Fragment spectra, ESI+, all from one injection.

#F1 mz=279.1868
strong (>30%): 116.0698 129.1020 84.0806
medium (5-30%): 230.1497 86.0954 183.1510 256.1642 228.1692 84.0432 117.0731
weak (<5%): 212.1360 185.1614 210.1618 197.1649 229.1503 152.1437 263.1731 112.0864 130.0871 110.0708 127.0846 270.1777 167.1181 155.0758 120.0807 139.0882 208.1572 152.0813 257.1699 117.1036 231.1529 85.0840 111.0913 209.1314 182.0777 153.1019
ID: Tentative composition C19H23N2+. A better scan would help confirm this. Some main peaks are unassigned, so the spectrum may be mixed. Retention 2.2 min.

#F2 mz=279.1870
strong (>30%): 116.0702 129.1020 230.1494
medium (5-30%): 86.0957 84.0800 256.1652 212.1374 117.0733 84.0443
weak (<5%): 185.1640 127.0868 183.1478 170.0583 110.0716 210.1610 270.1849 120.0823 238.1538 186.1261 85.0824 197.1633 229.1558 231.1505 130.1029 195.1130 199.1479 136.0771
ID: Tentative composition C19H23N2+. A better scan would help confirm this. Some main peaks are unassigned, so the spectrum may be mixed. Retention 2.2 min.

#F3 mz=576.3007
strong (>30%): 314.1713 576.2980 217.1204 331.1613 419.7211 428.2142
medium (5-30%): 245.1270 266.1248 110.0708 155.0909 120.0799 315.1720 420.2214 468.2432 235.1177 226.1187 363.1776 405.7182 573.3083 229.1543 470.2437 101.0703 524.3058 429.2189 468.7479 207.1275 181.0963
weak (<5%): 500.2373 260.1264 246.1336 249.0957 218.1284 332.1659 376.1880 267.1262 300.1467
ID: Tentative composition C28H42N5O8+. A better scan would help confirm this. (p = 0.68). Retention 2.2 min.
Assigned peaks: 101.0703 = C4H9N2O+; 110.0708 = C5H8N3+; 181.0963 = C9H13N2O2+; 218.1284 = C12H16N3O+; 226.1187 = C10H16N3O3+; 229.1543 = C11H21N2O3+; 245.1270 = C14H17N2O2+; 260.1264 = C15H18NO3+; 266.1248 = C11H16N5O3+; 314.1713 = C14H24N3O5+; 331.1613 = C13H23N4O6+; 376.1880 = C19H26N3O5+; 420.2214 = C20H30N5O5+; 468.2432 = C21H34N5O7+; 500.2373 = C26H34N3O7+ (C2H8N2O lost); 576.2980 = precursor

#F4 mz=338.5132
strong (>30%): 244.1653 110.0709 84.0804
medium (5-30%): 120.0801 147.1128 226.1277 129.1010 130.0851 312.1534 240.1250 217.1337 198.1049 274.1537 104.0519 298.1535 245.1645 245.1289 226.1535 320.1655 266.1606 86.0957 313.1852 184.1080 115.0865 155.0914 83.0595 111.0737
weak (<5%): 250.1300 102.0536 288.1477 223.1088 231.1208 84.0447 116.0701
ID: Low-mass fragments fit 115.0865 C5H11N2O+, 86.0957 C5H12N+, 84.0804 C5H10N+. Formula: undetermined. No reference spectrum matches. Retention 2.1 min.

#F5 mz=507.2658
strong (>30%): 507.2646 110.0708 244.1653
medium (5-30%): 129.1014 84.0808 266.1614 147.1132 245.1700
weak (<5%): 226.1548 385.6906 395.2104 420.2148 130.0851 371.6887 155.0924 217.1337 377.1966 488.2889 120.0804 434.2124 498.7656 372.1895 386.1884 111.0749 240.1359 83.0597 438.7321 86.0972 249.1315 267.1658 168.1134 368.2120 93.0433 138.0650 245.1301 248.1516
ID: Low-mass fragments fit 84.0808 C5H10N+. Formula: undetermined. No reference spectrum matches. Retention 2.2 min.

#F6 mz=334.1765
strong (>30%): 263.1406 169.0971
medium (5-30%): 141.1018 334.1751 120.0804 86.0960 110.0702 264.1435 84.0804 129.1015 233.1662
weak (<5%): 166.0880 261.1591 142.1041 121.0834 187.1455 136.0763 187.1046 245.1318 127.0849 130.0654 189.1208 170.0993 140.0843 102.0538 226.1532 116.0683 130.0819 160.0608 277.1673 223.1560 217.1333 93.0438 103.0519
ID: Likely Ala-Pro-Phe, CC(N)C(=O)N1CCCC1C(=O)NC(Cc1ccccc1)C(=O)O or a close isomer (C17H23N3O4, [M+H]+). Class: Polypeptides. (p = 0.73). Retention 2.2 min.
Structure candidates for C17H23N3O4 [M+H]+, most likely first: Ala-Pro-Phe, CC(N)C(=O)N1CCCC1C(=O)NC(Cc1ccccc1)C(=O)O (0.73); other (0.27)
Assigned peaks: 84.0804 = C5H10N+; 86.0960 = C5H12N+; 110.0702 = C5H8N3+; 129.1015 = C6H13N2O+; 141.1018 = C7H13N2O+; 169.0971 = C8H13N2O2+; 261.1591 = C15H21N2O2+ (C2H3NO2 lost); 263.1406 = C17H17N3+•; 334.1751 = precursor

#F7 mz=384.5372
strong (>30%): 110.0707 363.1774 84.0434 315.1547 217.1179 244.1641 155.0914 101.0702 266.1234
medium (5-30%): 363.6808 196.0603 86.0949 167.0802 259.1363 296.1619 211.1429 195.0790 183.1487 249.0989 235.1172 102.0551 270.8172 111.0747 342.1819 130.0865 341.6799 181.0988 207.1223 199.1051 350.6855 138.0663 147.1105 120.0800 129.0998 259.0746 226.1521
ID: Low-mass fragments fit 130.0865 C6H12NO2+, 102.0551 C4H8NO2+, 101.0702 C4H9N2O+, 86.0949 C5H12N+. Formula: undetermined. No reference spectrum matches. Retention 2.2 min.

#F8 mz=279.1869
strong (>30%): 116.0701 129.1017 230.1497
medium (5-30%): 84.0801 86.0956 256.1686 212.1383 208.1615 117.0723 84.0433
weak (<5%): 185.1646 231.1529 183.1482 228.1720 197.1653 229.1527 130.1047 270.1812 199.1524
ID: Tentative composition C19H23N2+. A better scan would help confirm this. Some main peaks are unassigned, so the spectrum may be mixed. Retention 2.2 min.

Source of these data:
Species named by the depositors: Homo sapiens
Acquired on: maXis
Preparation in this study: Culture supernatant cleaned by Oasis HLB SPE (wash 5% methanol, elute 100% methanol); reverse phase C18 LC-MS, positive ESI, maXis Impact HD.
Strain: Gardnerella vaginalis JCP7275
Material: culture supernatant
Extract: SPE, 100% methanol elution
Method: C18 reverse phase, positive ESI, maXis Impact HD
Medium: brain heart infusion broth
Setting: anaerobic
Title: HMP cultures full set
